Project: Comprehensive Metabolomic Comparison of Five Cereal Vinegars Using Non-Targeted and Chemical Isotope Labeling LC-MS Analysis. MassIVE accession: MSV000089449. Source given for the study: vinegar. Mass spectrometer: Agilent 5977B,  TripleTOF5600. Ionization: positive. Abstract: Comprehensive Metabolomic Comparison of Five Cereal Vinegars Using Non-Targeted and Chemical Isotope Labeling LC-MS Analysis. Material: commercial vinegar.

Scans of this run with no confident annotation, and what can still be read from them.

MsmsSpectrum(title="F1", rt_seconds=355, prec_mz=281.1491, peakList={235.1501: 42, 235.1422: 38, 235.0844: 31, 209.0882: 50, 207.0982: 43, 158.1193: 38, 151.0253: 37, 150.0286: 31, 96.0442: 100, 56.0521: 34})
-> The ion is C14H21N2O4+. This scan alone may not settle the call.

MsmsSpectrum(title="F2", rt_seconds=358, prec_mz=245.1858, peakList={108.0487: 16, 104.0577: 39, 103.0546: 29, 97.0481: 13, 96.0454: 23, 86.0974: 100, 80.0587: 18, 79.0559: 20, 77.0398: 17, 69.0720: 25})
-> Ion formula probably C12H25N2O3+. Likely class: Carboxylic acids and derivatives. May be an in-source fragment. Estimated probability 0.57.
Peak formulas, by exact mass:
  103.0546 C8H7+ (loss of C4H18N2O3)
  96.0454 C5H6NO+ (loss of C7H19NO2)
  86.0974 C5H12N+ (loss of C7H13NO3)
  77.0398 C6H5+ (loss of C6H20N2O3)

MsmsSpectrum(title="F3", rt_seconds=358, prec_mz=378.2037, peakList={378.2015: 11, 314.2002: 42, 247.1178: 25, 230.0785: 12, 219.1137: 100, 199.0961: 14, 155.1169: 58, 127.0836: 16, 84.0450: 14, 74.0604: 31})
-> Ion formula probably C19H28N3O5+. This spectrum alone may not be enough to confirm it. Estimated probability 0.63.
Candidates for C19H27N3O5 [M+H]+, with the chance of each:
  Val-Tyr-Pro, CC(C)C(N)C(=O)NC(Cc1ccc(O)cc1)C(=O)N1CCCC1C(=O)O (28%)
  Tyr-Val-Pro, CC(C)C(NC(=O)C(N)Cc1ccc(O)cc1)C(=O)N1CCCC1C(=O)O (3%)
  other (69%)
Peak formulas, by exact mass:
  378.2015 C19H28N3O5+ (precursor)
  230.0785 C8H12N3O5+ (loss of C11H16)
  219.1137 C12H15N2O2+ (loss of C7H13NO3)
  199.0961 C10H15O4+ (loss of C9H13N3O)
  84.0450 C4H6NO+
  74.0604 C3H8NO+
